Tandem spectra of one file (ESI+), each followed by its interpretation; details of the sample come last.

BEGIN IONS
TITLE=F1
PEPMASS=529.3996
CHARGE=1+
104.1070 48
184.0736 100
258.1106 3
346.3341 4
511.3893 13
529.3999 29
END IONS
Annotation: Ranked ion formulas (unconfirmed): C32H53N2O4+, score 0.82; C25H58N2O7P+, score 0.16. The first would be C32H52N2O4 as [M+H]+. If C32H53N2O4+: peaks explained: 511.3893 C32H51N2O3+, 104.1070 C5H14NO+. Precursor loses H2O to 511.3893. tR 7.7 min.

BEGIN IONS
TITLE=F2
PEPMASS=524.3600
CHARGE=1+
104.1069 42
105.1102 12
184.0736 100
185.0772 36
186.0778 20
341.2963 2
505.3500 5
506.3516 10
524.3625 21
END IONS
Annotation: Tentative composition C26H53NO7P+. The selected precursor is its M+2 isotope peak. tR 7.8 min.

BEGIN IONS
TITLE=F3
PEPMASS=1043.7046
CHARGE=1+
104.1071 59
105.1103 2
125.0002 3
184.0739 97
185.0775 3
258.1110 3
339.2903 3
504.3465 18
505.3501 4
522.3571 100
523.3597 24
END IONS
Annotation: Composition C52H105N2O14P2+; not identified further. Class: Glycerophospholipids. tR 7.8 min.
Annotated peaks: 104.1071 = C5H14NO+; 184.0739 = C5H15NO4P+

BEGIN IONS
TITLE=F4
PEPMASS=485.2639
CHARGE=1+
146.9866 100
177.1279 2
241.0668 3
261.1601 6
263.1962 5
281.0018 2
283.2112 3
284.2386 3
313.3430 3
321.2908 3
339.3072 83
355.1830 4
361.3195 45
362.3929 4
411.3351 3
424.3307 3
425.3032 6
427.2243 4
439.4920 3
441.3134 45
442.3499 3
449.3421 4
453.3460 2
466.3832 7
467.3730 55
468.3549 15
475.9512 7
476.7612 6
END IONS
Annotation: Composition C23H43NaO7P+; not identified further. This scan alone may not settle the call. tR 7.8 min.

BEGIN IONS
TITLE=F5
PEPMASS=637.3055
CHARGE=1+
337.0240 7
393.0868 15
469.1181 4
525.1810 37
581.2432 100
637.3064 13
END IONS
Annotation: Tentative composition C33H51O8P2+. Another ion of the same compound would help confirm this. tR 8.0 min.
Annotated peaks: 337.0240 = C11H15O8P2+; 393.0868 = C15H23O8P2+; 469.1181 = C21H27O8P2+ (C12H24 lost); 525.1810 = C25H35O8P2+ (C8H16 lost); 581.2432 = C29H43O8P2+ (C4H8 lost); 637.3064 = C33H51O8P2+ (precursor)

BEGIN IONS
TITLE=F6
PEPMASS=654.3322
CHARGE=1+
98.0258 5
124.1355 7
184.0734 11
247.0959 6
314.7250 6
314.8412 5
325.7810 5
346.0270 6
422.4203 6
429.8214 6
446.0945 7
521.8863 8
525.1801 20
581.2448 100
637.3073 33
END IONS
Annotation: Tentative composition C33H54NO8P2+. tR 8.0 min.
Possible structures for C33H50O8P2 [M+NH4]+ (probability): CC(C)(C)c1ccc(OP2(=O)OCC3(CO2)COP(=O)(Oc2ccc(C(C)(C)C)cc2C(C)(C)C)OC3)c(C(C)(C)C)c1 (0.33); none of these (0.67)
Annotated peaks: 184.0734 = C5H15NO4P+; 247.0959 = C14H15O4+; 525.1801 = C25H35O8P2+ (C8H19N lost); 581.2448 = C29H43O8P2+ (C4H11N lost); 637.3073 = C33H51O8P2+ (NH3 lost)

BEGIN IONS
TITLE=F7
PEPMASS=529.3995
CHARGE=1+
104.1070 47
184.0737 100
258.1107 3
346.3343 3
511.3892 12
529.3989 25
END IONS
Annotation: Ranked ion formulas (unconfirmed): C25H58N2O7P+, score 0.21. Precursor loses H2O to 511.3892. Fragments with one fitting formula: 104.1070 C5H14NO+. Commonly read as 104.1070 (choline), though other structures fit. tR 8.0 min.

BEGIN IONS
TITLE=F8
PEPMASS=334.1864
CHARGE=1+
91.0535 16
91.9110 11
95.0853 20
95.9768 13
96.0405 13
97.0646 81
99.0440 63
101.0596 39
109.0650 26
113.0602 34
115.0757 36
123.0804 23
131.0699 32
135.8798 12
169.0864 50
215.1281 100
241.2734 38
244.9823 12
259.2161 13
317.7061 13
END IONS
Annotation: Ion C15H28NO7+, likely [M+NH4]+ of C15H24O7; structure open. This scan alone may not settle the call. tR 8.1 min.
Annotated peaks: 91.0535 = C7H7+; 95.0853 = C7H11+; 97.0646 = C6H9O+; 99.0440 = C5H7O2+; 101.0596 = C5H9O2+; 109.0650 = C7H9O+; 113.0602 = C6H9O2+; 115.0757 = C6H11O2+; 123.0804 = C8H11O+; 131.0699 = C6H11O3+; 169.0864 = C9H13O3+ (C6H15NO4 lost); 215.1281 = C11H19O4+ (C4H9NO3 lost)

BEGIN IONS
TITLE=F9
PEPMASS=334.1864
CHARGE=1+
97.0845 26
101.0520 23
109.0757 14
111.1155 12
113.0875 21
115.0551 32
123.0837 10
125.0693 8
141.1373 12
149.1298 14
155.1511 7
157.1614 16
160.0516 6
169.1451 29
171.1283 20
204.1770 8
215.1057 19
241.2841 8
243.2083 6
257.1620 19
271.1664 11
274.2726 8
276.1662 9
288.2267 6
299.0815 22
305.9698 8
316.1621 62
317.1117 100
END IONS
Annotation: Tentative composition C15H28NO7+. This scan alone may not settle the call. Much of the strong signal is not assigned to this ion. tR 8.1 min.

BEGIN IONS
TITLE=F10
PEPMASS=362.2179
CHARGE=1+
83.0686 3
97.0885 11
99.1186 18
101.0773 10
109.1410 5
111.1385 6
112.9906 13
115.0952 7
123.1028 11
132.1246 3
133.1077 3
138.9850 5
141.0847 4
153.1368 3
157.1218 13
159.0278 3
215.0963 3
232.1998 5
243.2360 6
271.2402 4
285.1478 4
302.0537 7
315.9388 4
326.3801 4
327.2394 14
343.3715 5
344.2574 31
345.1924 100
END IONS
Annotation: Ion C17H32NO7+, likely [M+NH4]+ of C17H28O7; structure open. This scan alone may not settle the call. tR 8.2 min.
Annotated peaks: 157.1218 = C9H17O2+; 345.1924 = C17H29O7+ (NH3 lost)

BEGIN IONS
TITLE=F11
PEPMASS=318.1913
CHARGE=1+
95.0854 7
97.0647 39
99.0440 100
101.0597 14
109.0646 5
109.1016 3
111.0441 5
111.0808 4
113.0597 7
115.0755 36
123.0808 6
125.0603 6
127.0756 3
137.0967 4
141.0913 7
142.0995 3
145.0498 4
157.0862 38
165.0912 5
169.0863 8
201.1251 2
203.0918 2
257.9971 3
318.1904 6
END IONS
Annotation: Ion C15H28NO6+, likely [M+NH4]+ of C15H24O6; structure open. tR 8.2 min.
Possible structures for C15H24O6 [M+NH4]+ (probability): CC=COC1C(C2COC(C)(C)O2)OC2OC(C)(C)OC21 (0.11); none of these (0.89)
Annotated peaks: 95.0854 = C7H11+; 97.0647 = C6H9O+; 99.0440 = C5H7O2+; 101.0597 = C5H9O2+; 109.0646 = C7H9O+; 111.0441 = C6H7O2+; 111.0808 = C7H11O+; 113.0597 = C6H9O2+; 115.0755 = C6H11O2+; 123.0808 = C8H11O+ (C7H17NO5 lost); 125.0603 = C7H9O2+ (C8H19NO4 lost); 137.0967 = C9H13O+ (C6H15NO5 lost); 141.0913 = C8H13O2+ (C7H15NO4 lost); 157.0862 = C8H13O3+ (C7H15NO3 lost); 165.0912 = C10H13O2+ (C5H15NO4 lost); 169.0863 = C9H13O3+ (C6H15NO3 lost); 318.1904 = C15H28NO6+ (precursor)

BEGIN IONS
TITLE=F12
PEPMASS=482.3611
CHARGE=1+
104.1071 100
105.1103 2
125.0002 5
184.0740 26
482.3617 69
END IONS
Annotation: Likely the lipid LPC O-16:0 (C24H52NO6P, [M+H]+). tR 8.2 min.
Annotated peaks: 104.1071 = C5H14NO+; 125.0002 = C2H6O4P+; 184.0740 = C5H15NO4P+; 482.3617 = C24H53NO6P+ (precursor)

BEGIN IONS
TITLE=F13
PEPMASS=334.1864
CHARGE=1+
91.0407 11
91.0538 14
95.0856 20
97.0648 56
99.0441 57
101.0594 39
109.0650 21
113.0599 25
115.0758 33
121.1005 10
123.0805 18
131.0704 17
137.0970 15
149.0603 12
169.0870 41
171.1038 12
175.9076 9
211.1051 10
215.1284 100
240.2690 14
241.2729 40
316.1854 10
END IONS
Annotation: Tentative composition C15H28NO7+. This spectrum alone may not be enough to confirm it. tR 8.3 min.
Annotated peaks: 91.0538 = C7H7+; 95.0856 = C7H11+; 97.0648 = C6H9O+; 99.0441 = C5H7O2+; 101.0594 = C5H9O2+; 109.0650 = C7H9O+; 113.0599 = C6H9O2+; 115.0758 = C6H11O2+; 121.1005 = C9H13+; 123.0805 = C8H11O+; 131.0704 = C6H11O3+; 137.0970 = C9H13O+ (C6H15NO6 lost); 149.0603 = C9H9O2+ (C6H19NO5 lost); 169.0870 = C9H13O3+ (C6H15NO4 lost); 171.1038 = C12H13N+•; 215.1284 = C11H19O4+ (C4H9NO3 lost)

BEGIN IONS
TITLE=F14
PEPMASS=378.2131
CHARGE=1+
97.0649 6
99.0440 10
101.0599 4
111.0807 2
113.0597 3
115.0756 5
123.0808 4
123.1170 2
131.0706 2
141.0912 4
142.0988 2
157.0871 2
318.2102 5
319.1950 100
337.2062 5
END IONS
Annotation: Fragments with one fitting formula: 115.0756 C6H11O2+, 97.0649 C6H9O+. tR 8.3 min.

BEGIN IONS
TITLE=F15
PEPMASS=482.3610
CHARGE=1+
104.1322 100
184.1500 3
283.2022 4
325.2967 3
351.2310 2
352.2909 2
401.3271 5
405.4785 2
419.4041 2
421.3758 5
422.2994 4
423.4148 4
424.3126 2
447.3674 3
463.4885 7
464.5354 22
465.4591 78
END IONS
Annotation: Composition C24H53NO6P+; not identified further. This scan alone may not settle the call. Much of the strong signal is not assigned to this ion. tR 8.4 min.

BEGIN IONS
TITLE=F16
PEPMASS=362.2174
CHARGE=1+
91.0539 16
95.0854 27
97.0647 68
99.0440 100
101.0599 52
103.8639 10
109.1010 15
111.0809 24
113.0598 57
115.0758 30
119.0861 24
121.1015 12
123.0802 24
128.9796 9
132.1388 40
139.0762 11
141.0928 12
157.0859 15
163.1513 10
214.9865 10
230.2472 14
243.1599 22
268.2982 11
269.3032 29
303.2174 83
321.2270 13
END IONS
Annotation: Composition C17H32NO7+; not identified further. This scan alone may not settle the call. tR 8.4 min.
Annotated peaks: 91.0539 = C7H7+; 95.0854 = C7H11+; 97.0647 = C6H9O+; 99.0440 = C5H7O2+; 101.0599 = C5H9O2+; 109.1010 = C8H13+; 111.0809 = C7H11O+; 113.0598 = C6H9O2+; 115.0758 = C6H11O2+; 119.0861 = C9H11+; 121.1015 = C9H13+; 123.0802 = C8H11O+; 139.0762 = C8H11O2+; 157.0859 = C8H13O3+; 230.2472 = C14H32NO+ (C3O6 lost); 243.1599 = C13H23O4+ (C4H9NO3 lost); 303.2174 = C16H31O5+ (CHNO2 lost)

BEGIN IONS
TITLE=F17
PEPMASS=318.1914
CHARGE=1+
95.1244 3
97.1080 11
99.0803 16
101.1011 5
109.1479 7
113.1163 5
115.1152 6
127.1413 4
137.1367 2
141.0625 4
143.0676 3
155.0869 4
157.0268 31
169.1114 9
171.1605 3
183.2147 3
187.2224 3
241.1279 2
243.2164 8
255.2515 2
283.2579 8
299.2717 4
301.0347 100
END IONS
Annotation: Composition C15H28NO6+; not identified further. This scan alone may not settle the call. Much of the strong signal is not assigned to this ion. tR 8.5 min.

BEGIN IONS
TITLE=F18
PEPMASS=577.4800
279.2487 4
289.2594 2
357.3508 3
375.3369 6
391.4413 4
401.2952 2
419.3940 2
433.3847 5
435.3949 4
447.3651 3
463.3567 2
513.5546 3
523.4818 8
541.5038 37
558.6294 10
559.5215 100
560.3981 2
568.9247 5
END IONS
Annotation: Composition C36H65O5+; not identified further. This scan alone may not settle the call. Much of the strong signal is not assigned to this ion. tR 8.5 min.

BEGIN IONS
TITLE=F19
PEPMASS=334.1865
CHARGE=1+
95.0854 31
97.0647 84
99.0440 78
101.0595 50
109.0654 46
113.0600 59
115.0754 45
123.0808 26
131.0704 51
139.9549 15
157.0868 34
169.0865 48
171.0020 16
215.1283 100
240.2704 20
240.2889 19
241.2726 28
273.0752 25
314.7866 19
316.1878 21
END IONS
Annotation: Tentative composition C15H28NO7+. This spectrum alone may not be enough to confirm it. tR 8.5 min.
Annotated peaks: 95.0854 = C7H11+; 97.0647 = C6H9O+; 99.0440 = C5H7O2+; 101.0595 = C5H9O2+; 109.0654 = C7H9O+; 113.0600 = C6H9O2+; 115.0754 = C6H11O2+; 123.0808 = C8H11O+; 131.0704 = C6H11O3+; 157.0868 = C8H13O3+ (C7H15NO4 lost); 169.0865 = C9H13O3+ (C6H15NO4 lost); 215.1283 = C11H19O4+ (C4H9NO3 lost)

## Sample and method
Organism: Homo sapiens
Acquired on: LTQ Velos ETD
Clinical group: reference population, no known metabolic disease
Material: blood plasma
Method: LC-MS/MS lipidomics positive mode
Data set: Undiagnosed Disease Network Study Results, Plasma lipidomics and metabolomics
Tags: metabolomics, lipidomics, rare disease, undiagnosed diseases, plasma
